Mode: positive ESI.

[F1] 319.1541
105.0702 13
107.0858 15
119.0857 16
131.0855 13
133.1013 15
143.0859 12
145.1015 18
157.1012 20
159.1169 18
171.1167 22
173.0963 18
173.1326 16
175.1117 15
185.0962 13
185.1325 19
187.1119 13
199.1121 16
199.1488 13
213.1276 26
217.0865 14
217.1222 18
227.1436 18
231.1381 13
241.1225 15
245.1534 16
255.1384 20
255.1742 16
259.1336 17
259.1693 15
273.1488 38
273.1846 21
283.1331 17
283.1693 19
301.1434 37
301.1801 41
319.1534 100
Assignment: Neutral losses: H2O to 301.1434, CH2O2 to 273.1488, C2H4O2 to 259.1336, CH2O2 + H2O to 255.1384. Fragments: 301.1434 C18H21O4+, 273.1488 C17H21O3+. Composition C18H23O5+; not identified further. Confidence 1.00. Retention time: 478 s.

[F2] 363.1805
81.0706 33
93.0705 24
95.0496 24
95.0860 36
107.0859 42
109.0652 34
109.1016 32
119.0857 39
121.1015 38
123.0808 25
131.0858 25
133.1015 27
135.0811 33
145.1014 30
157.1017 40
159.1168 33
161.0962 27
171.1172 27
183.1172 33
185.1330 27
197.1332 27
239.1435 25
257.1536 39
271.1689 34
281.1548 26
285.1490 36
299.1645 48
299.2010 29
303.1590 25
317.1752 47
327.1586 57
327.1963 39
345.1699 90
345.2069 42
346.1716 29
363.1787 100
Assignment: Neutral losses: H2O to 345.1699, CH2O2 to 317.1752, CH2O2 + H2O to 299.1645, C6H12O6 to 183.1172. Small ions: 159.1168 C12H15+, 135.0811 C9H11O+, 121.1015 C9H13+, 119.0857 C9H11+, 109.0652 C7H9O+, 107.0859 C8H11+, 95.0860 C7H11+, 81.0706 C6H9+. Retention time: 520 s.

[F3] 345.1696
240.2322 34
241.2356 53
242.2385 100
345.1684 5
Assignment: Composition C20H25O5+; not identified further. A better scan would help confirm this. Some main peaks are unassigned, so the spectrum may be mixed. Retention time: 513 s.

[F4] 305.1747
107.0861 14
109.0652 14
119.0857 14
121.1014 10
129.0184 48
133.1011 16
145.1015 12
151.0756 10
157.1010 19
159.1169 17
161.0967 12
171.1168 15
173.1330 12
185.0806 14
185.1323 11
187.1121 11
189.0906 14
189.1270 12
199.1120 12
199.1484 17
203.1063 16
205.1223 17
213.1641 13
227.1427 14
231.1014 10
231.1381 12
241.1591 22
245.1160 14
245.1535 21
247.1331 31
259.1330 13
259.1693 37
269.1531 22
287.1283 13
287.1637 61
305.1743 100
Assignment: Neutral losses: CH2O2 to 259.1693, C2H4O2 to 245.1535, CH2O2 + H2O to 241.1591, C6H10O4 to 159.1169. Fragment formulas: 259.1693 C17H23O2+, 129.0184 C5H5O4+. Composition C18H25O4+; not identified further. Confidence 1.00. Retention time: 512 s.

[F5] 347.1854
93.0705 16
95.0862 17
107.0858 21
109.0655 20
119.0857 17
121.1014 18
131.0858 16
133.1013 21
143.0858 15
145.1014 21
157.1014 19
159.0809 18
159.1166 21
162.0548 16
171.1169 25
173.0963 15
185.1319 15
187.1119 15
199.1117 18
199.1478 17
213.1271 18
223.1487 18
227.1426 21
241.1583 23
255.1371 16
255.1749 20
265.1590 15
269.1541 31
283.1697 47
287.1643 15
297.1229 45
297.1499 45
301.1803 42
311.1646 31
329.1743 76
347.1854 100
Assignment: Neutral losses: 2 H2O to 311.1646, CH2O2 to 301.1803, C2H4O2 to 287.1643, CH2O2 + H2O to 283.1697. Peaks explained: 311.1646 C20H23O3+, 301.1803 C19H25O3+, 297.1499 C19H21O3+, 283.1697 C19H23O2+. Composition C20H27O5+; not identified further. Confidence 1.00. Retention time: 511 s.

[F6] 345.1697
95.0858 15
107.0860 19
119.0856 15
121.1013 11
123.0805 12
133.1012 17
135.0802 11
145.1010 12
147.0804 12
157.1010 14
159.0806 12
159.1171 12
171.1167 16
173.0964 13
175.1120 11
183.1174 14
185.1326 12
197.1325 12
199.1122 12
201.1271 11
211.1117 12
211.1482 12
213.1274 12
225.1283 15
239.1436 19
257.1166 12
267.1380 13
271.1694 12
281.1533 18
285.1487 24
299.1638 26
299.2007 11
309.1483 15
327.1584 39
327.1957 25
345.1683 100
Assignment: Neutral losses: C2H4O2 to 285.1487, C2H2O3 to 271.1694, C5H8O4 to 213.1274, C6H10O5 to 183.1174. Small ions: 171.1167 C13H15+, 159.1171 C12H15+, 123.0805 C8H11O+, 121.1013 C9H13+, 119.0856 C9H11+, 107.0860 C8H11+, 95.0858 C7H11+. Retention time: 525 s.

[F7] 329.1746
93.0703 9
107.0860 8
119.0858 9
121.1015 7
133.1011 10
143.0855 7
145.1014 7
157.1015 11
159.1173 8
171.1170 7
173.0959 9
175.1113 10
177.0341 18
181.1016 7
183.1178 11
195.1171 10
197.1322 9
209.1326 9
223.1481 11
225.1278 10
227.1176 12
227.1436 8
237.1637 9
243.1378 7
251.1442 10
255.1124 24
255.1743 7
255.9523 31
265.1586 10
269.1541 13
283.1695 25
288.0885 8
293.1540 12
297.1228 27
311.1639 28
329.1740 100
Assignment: Neutral losses: H2O to 311.1639, 2 H2O to 293.1540, CH2O2 to 283.1695, C2H4O2 to 269.1541. Peaks explained: 311.1639 C20H23O3+, 283.1695 C19H23O2+. Composition C20H25O4+; not identified further. Confidence 1.00. Retention time: 525 s.

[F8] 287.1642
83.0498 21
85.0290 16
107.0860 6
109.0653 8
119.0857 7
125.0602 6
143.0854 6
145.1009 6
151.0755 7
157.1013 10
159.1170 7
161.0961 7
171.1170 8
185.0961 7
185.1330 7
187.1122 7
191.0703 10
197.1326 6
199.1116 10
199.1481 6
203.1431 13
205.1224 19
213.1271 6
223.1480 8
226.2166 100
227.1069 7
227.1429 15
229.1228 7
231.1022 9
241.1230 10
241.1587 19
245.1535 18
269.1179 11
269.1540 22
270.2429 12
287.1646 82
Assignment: Neutral losses: H2O to 269.1540, C2H2O to 245.1535, CH2O2 to 241.1587, C2H4O2 to 227.1429. Fragments: 269.1540 C18H21O2+, 245.1535 C16H21O2+, 241.1587 C17H21O+, 205.1224 C13H17O2+, 85.0290 C4H5O2+, 83.0498 C5H7O+. Composition C18H23O3+; not identified further. Confidence 0.99. Retention time: 499 s.

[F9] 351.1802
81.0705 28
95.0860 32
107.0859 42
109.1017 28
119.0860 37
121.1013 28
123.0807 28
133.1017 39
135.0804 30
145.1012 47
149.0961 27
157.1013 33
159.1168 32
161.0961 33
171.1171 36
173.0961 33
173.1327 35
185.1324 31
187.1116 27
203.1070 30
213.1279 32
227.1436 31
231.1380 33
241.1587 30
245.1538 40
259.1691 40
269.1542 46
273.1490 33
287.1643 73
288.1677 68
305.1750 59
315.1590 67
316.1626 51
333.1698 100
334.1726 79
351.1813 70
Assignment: Neutral losses: H2O to 333.1698, 2 H2O to 315.1590, CH2O2 to 305.1750, CH2O2 + H2O to 287.1643. Likely formula C19H26O6 ([M+H]+, ion C19H27O6+). Confidence 0.86. Retention time: 470 s.

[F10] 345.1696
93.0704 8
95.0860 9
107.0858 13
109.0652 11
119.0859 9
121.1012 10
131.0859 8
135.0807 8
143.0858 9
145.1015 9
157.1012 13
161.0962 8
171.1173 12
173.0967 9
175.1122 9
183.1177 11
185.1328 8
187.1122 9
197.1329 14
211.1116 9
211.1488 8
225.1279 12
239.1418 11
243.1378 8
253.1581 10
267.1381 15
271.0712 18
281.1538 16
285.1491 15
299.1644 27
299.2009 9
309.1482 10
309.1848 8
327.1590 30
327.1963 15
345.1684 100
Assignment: Neutral losses: H2O to 327.1590, CH2O2 to 299.1644, C2H4O2 to 285.1491, CH2O2 + H2O to 281.1538. Small ions: 171.1173 C13H15+, 143.0858 C11H11+, 135.0807 C9H11O+, 121.1012 C9H13+, 119.0859 C9H11+, 109.0652 C7H9O+, 107.0858 C8H11+, 95.0860 C7H11+. Retention time: 504 s.

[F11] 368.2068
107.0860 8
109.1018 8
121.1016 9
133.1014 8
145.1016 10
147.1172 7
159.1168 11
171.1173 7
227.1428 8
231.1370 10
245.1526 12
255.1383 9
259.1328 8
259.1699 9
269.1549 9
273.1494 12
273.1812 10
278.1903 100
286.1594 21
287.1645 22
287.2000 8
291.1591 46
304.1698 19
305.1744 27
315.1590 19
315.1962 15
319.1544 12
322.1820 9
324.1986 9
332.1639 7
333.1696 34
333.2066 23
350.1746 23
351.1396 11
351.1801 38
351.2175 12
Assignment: Neutral losses: NH3 to 351.1801, H2O + NH3 to 333.1696. Likely formula C19H26O6 ([M+NH4]+, ion C19H30NO6+). A better scan would help confirm this. Confidence 0.93. Retention time: 515 s.

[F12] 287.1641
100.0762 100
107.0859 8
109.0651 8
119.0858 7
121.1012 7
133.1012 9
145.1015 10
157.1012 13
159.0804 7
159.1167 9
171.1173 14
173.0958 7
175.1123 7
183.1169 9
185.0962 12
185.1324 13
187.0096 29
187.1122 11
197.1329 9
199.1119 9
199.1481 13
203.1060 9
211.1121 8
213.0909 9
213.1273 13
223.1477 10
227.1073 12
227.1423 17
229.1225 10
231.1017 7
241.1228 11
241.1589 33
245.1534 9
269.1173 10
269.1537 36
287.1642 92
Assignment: Neutral losses: H2O to 269.1537, CH2O2 to 241.1589, C2H6O to 241.1228. Fragment formulas: 269.1537 C18H21O2+, 241.1589 C17H21O+, 199.1481 C15H19+, 171.1173 C13H15+. Composition C18H23O3+; not identified further. Confidence 1.00. Retention time: 525 s.

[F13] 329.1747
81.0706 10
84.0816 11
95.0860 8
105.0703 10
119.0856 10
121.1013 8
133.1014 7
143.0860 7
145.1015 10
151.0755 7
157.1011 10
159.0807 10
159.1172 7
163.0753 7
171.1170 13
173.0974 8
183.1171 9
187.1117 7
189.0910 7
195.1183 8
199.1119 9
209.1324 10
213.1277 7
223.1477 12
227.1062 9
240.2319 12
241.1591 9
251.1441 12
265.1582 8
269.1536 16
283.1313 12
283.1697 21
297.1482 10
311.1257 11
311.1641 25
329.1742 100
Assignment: Neutral losses: H2O to 311.1641, CH2O2 to 283.1697, C2H4O2 to 269.1536, C6H10O4 to 183.1171. Small ions: 171.1170 C13H15+, 159.1172 C12H15+, 121.1013 C9H13+, 119.0856 C9H11+, 105.0703 C8H9+, 95.0860 C7H11+, 84.0816 C5H10N+, 81.0706 C6H9+. Often a marker: 84.0816 (lysine or pipecolate immonium); isomers are possible. Retention time: 510 s.

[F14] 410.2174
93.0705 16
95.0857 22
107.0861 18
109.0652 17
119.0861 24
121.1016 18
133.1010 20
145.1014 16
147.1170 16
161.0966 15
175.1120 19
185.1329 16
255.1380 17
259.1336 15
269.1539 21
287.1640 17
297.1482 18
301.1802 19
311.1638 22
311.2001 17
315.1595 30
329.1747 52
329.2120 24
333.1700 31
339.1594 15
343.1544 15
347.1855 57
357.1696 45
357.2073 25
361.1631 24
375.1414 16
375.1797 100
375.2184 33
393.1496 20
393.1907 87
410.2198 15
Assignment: Peaks explained: 393.1907 C21H29O7+, 347.1855 C20H27O5+. Likely formula C21H28O7 ([M+NH4]+, ion C21H32NO7+). Confidence 0.98. Retention time: 481 s.

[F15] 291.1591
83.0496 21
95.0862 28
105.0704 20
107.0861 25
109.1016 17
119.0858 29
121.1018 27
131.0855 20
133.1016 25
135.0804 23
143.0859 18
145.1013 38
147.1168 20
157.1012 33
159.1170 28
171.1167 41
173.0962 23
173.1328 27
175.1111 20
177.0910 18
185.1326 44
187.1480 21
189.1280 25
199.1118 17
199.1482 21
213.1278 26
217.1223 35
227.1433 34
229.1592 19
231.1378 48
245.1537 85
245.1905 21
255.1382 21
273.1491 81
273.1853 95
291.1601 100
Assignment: Neutral losses: H2O to 273.1491, CH2O2 to 245.1537, C2H4O2 to 231.1378, CH2O2 + H2O to 227.1433. Composition C17H23O4+; not identified further. Confidence 1.00. Retention time: 519 s.

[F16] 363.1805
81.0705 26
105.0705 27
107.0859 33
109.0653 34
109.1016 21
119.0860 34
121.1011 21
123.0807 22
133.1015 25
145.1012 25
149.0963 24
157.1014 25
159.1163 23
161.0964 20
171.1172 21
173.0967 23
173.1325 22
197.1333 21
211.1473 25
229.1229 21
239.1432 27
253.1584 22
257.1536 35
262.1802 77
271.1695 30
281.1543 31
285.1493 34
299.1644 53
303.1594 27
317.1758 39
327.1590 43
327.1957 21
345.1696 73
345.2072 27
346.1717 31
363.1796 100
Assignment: Neutral losses: CH2O2 to 317.1758, C2H4O2 to 303.1594, CH2O2 + H2O to 299.1644. Assigned ions: 345.1696 C20H25O5+, 299.1644 C19H23O3+. Likely formula C20H26O6 ([M+H]+, ion C20H27O6+). Confidence 0.92. Retention time: 497 s.

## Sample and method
Source given for the study: environmental samples
Instrument: Q Exactive
Preparation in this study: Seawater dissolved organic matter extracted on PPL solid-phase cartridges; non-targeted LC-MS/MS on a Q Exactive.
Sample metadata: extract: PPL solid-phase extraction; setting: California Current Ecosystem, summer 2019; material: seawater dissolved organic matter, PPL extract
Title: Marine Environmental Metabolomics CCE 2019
